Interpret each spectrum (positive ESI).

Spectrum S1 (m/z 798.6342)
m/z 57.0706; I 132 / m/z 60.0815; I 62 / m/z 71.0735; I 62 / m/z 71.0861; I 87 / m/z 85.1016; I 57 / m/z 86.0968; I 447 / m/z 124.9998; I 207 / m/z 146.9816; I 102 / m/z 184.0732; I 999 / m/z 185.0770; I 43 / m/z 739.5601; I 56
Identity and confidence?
Probably PC O-38:3, C46H88NO7P, as [M+H]+. This scan alone may not settle the call. RT 205 s.
Annotated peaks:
  m/z 57.0706 C4H9+
  m/z 60.0815 C3H10N+
  m/z 71.0861 C5H11+
  m/z 85.1016 C6H13+
  m/z 86.0968 C5H12N+
  m/z 124.9998 C2H6O4P+
  m/z 184.0732 C5H15NO4P+

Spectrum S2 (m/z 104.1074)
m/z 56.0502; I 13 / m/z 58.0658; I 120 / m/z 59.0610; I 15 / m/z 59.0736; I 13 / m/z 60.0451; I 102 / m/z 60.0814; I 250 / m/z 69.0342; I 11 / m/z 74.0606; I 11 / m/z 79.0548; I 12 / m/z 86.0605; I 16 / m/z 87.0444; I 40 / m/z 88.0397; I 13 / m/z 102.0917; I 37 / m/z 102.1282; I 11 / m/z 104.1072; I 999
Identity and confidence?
Tentative composition C5H14NO+. Possibly formed in the source. RT 206 s.
Annotated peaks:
  m/z 56.0502 C3H6N+
  m/z 58.0658 C3H8N+
  m/z 60.0451 C2H6NO+
  m/z 60.0814 C3H10N+
  m/z 74.0606 C3H8NO+
  m/z 104.1072 C5H14NO+ (precursor)

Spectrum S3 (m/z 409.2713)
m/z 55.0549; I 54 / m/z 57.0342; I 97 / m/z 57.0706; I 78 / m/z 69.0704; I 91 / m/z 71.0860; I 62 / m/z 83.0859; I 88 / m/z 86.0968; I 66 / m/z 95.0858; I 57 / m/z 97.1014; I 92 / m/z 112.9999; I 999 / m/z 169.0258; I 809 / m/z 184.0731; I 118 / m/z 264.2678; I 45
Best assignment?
Ion C20H42O6P+, likely [M+H]+ of C20H41O6P; structure open. RT 210 s.
Chance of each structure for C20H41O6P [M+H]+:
  CCCCCCCCCCCCCCCC1OCC(COP(=O)(O)OC)O1 (in silico) (19%)
  other (81%)
Annotated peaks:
  m/z 55.0549 C4H7+
  m/z 57.0342 C3H5O+
  m/z 57.0706 C4H9+
  m/z 69.0704 C5H9+
  m/z 71.0860 C5H11+
  m/z 83.0859 C6H11+
  m/z 95.0858 C7H11+
  m/z 97.1014 C7H13+
  m/z 112.9999 CH6O4P+
  m/z 169.0258 C4H10O5P+

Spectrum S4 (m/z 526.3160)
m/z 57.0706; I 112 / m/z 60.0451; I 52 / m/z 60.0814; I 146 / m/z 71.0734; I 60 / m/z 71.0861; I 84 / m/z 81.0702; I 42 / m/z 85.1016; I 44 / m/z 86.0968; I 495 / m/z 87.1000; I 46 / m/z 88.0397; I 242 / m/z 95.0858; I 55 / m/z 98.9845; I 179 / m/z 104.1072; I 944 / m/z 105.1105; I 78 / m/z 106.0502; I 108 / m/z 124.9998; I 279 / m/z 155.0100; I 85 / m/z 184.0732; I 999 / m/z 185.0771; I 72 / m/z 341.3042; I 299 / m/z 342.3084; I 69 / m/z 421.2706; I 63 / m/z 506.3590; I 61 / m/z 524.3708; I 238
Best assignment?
Tentatively the lipid LPS 18:0 (C24H48NO9P, [M+H]+). RT 211 s.
Annotated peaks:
  m/z 57.0706 C4H9+
  m/z 60.0451 C2H6NO+
  m/z 60.0814 C3H10N+
  m/z 71.0861 C5H11+
  m/z 81.0702 C6H9+
  m/z 85.1016 C6H13+
  m/z 86.0968 C5H12N+
  m/z 88.0397 C3H6NO2+
  m/z 95.0858 C7H11+
  m/z 98.9845 H4O4P+
  m/z 104.1072 C5H14NO+
  m/z 106.0502 C3H8NO3+
  m/z 124.9998 C2H6O4P+
  m/z 155.0100 C3H8O5P+
  m/z 184.0732 C5H15NO4P+
  m/z 341.3042 C21H41O3+
  m/z 421.2706 C21H42O6P+

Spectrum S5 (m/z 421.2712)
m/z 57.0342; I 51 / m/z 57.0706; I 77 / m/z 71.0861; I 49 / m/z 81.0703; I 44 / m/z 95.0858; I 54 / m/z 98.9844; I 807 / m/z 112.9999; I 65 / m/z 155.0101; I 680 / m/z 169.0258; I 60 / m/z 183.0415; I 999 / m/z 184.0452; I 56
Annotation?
Tentative composition C21H42O6P+. RT 212 s.
Annotated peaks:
  m/z 57.0342 C3H5O+
  m/z 57.0706 C4H9+
  m/z 71.0861 C5H11+
  m/z 81.0703 C6H9+
  m/z 95.0858 C7H11+
  m/z 98.9844 H4O4P+
  m/z 112.9999 CH6O4P+
  m/z 155.0101 C3H8O5P+
  m/z 169.0258 C4H10O5P+
  m/z 183.0415 C5H12O5P+

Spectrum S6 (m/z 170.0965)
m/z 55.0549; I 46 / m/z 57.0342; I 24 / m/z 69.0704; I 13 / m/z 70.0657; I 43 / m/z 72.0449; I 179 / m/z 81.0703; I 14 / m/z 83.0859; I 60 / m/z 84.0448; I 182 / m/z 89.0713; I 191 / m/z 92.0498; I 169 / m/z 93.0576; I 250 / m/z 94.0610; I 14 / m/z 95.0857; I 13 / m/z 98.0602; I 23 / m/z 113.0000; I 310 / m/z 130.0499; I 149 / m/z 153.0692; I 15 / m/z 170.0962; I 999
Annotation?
The ion is C12H12N+. RT 214 s.

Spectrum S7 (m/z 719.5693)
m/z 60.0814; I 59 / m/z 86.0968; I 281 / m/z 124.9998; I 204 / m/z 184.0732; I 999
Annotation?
Ion C39H80N2O7P+, likely [M+H]+ of C39H79N2O7P; structure open. RT 217 s.
Annotated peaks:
  m/z 60.0814 C3H10N+
  m/z 86.0968 C5H12N+
  m/z 124.9998 C2H6O4P+
  m/z 184.0732 C5H15NO4P+

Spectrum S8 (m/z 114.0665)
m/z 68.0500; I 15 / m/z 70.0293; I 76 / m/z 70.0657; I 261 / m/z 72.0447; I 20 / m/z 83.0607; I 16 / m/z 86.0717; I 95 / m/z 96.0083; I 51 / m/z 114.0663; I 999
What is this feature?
Ion C4H8N3O+, likely [M+H]+ of C4H7N3O; structure open. RT 222 s.

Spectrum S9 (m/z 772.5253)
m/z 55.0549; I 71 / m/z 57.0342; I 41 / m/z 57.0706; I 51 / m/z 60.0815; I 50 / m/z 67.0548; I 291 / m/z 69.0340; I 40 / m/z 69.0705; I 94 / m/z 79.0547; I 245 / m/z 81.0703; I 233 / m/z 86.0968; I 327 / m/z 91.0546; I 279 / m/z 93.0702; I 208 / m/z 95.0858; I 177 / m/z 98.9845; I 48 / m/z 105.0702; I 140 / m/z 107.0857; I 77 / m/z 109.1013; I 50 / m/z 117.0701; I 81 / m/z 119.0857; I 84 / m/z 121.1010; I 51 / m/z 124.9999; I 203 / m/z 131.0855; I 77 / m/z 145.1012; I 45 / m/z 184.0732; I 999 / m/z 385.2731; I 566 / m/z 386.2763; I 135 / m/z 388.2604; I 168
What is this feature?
Tentative composition C45H75NO7P+. This ion alone may not settle the call. RT 223 s.
Annotated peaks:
  m/z 55.0549 C4H7+
  m/z 57.0342 C3H5O+
  m/z 57.0706 C4H9+
  m/z 60.0815 C3H10N+
  m/z 67.0548 C5H7+
  m/z 69.0340 C4H5O+
  m/z 69.0705 C5H9+
  m/z 79.0547 C6H7+
  m/z 81.0703 C6H9+
  m/z 86.0968 C5H12N+
  m/z 91.0546 C7H7+
  m/z 93.0702 C7H9+
  m/z 95.0858 C7H11+
  m/z 98.9845 H4O4P+
  m/z 105.0702 C8H9+
  m/z 107.0857 C8H11+
  m/z 109.1013 C8H13+
  m/z 117.0701 C9H9+
  m/z 119.0857 C9H11+
  m/z 121.1010 C9H13+
  m/z 124.9999 C2H6O4P+
  m/z 131.0855 C10H11+
  m/z 145.1012 C11H13+
  m/z 184.0732 C5H15NO4P+
  m/z 388.2604 C20H39NO4P+

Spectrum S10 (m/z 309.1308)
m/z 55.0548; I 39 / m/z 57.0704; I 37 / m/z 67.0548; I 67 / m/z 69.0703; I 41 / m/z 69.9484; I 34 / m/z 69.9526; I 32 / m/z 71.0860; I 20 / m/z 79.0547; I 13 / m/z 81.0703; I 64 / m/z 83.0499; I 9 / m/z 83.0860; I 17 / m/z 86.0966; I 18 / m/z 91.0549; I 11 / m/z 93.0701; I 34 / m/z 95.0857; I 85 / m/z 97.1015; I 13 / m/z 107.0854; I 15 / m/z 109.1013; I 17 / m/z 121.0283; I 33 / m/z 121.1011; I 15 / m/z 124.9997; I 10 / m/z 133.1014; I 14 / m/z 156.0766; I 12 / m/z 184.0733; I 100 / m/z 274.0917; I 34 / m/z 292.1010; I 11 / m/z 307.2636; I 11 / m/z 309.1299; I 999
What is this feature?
Small ions: 156.0766 C6H10N3O2+, 133.1014 C10H13+, 121.1011 C9H13+, 109.1013 C8H13+, 107.0854 C8H11+, 97.1015 C7H13+, 95.0857 C7H11+, 93.0701 C7H9+, 91.0549 C7H7+, 86.0966 C5H12N+, 83.0860 C6H11+, 83.0499 C5H7O+, 81.0703 C6H9+, 79.0547 C6H7+, 71.0860 C5H11+, 69.0703 C5H9+, 67.0548 C5H7+, 57.0704 C4H9+, 55.0548 C4H7+. Candidate ion formulas, none certain: C12H17N6O4+ (score 0.12, explains 85%). RT 226 s.

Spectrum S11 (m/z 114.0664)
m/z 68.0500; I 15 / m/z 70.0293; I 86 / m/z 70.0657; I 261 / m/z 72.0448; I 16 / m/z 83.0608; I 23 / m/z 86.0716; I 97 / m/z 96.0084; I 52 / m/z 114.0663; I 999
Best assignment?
Ion C4H8N3O+, likely [M+H]+ of C4H7N3O; structure open. RT 234 s.

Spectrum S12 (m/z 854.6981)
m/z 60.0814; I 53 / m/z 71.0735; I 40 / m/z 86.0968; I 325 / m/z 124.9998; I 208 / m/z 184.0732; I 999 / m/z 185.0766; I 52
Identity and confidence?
Ion C50H97NO7P+, likely [M+H]+ of C50H96NO7P; structure open. Likely class: Glycerophospholipids. RT 237 s.
Annotated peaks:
  m/z 60.0814 C3H10N+
  m/z 86.0968 C5H12N+
  m/z 124.9998 C2H6O4P+
  m/z 184.0732 C5H15NO4P+

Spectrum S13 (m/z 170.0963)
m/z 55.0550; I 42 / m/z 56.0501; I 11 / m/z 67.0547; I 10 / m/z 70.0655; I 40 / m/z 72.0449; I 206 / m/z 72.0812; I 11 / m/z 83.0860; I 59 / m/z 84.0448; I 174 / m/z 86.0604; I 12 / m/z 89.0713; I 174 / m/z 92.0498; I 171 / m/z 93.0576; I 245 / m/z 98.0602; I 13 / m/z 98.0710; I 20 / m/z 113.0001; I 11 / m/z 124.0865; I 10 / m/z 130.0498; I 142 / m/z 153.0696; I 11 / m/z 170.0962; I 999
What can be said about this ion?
The ion is C12H12N+. RT 238 s.

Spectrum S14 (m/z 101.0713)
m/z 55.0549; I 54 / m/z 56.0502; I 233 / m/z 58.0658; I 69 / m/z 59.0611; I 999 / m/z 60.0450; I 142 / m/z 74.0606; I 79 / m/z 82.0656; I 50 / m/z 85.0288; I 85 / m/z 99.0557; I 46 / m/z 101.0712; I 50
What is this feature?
Ion C4H9N2O+, likely [M+H]+ of C4H8N2O; structure open. RT 240 s.
Annotated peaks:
  m/z 56.0502 C3H6N+
  m/z 58.0658 C3H8N+
  m/z 59.0611 C2H7N2+
  m/z 60.0450 C2H6NO+
  m/z 74.0606 C3H8NO+
  m/z 101.0712 C4H9N2O+ (precursor)

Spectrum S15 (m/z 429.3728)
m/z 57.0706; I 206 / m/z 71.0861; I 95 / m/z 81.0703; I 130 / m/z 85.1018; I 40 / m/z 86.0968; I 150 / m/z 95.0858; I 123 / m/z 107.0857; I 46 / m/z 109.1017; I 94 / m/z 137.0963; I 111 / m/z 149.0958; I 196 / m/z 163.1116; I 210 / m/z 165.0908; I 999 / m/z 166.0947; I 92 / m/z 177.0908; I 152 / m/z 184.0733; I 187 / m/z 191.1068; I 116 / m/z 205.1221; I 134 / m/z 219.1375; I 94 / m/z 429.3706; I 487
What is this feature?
Small ions: 109.1017 C8H13+, 95.0858 C7H11+, 86.0968 C5H12N+, 81.0703 C6H9+, 71.0861 C5H11+, 57.0706 C4H9+. RT 242 s.

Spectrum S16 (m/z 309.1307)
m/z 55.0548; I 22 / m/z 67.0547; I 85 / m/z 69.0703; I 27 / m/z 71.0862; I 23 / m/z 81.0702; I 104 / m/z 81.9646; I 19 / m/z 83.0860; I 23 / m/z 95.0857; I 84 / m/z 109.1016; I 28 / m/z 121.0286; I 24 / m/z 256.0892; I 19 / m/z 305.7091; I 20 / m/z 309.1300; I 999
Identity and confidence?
Tentative composition C11H21N2O8+. The call may need more than this one scan. RT 243 s.
Chance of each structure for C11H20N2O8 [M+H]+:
  NC(=O)CCC(NCC(=O)C(O)C(O)C(O)CO)C(=O)O (34%)
  other (66%)
Annotated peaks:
  m/z 55.0548 C4H7+
  m/z 67.0547 C5H7+
  m/z 69.0703 C5H9+
  m/z 71.0862 C5H11+
  m/z 81.0702 C6H9+
  m/z 83.0860 C6H11+
  m/z 95.0857 C7H11+
  m/z 109.1016 C8H13+
  m/z 121.0286 C7H5O2+
  m/z 309.1300 C11H21N2O8+ (precursor)

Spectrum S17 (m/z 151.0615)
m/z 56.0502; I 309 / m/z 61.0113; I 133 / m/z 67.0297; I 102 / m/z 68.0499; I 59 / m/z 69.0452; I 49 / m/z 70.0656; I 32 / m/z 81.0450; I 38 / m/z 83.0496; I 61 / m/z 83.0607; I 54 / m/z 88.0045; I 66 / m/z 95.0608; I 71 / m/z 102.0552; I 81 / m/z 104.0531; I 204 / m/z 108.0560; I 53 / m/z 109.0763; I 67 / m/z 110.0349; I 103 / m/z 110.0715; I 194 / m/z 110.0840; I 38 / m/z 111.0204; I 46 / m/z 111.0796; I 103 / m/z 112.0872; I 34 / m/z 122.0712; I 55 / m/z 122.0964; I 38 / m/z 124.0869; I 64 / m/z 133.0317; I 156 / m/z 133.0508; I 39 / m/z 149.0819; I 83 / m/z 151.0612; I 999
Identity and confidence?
Tentative composition C6H7N4O+. RT 250 s.

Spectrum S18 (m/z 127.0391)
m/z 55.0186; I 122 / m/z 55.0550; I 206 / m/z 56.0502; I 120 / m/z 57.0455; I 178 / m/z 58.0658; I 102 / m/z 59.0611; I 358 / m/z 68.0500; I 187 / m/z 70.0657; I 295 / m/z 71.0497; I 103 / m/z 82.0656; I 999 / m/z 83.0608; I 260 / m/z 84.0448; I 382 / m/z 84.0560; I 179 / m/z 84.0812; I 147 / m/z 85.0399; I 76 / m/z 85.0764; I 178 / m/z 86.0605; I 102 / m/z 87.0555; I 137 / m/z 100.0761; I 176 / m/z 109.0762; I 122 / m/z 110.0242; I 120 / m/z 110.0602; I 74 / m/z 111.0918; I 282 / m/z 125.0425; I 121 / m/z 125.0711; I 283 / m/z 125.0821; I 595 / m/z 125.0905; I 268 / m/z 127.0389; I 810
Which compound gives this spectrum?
Small ions: 85.0399 C3H5N2O+, 71.0497 C4H7O+, 57.0455 C2H5N2+, 55.0550 C4H7+, 55.0186 C3H3O+. RT 250 s.

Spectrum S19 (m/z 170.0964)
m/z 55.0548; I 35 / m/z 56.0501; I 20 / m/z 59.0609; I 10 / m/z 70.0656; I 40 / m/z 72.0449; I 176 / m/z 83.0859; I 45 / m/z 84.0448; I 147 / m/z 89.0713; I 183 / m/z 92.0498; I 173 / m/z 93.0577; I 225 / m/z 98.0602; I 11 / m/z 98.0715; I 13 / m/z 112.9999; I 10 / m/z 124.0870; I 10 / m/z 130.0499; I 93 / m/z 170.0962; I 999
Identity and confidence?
The ion is C12H12N+. RT 251 s.

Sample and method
Mass spectrometer: Q Exactive Plus
Preparation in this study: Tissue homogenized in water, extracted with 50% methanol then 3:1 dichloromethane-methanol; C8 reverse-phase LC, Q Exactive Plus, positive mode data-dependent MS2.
Sample metadata: run type: pooled QC; method: C8 reverse phase, positive mode ddMS2, Q Exactive Plus
Title: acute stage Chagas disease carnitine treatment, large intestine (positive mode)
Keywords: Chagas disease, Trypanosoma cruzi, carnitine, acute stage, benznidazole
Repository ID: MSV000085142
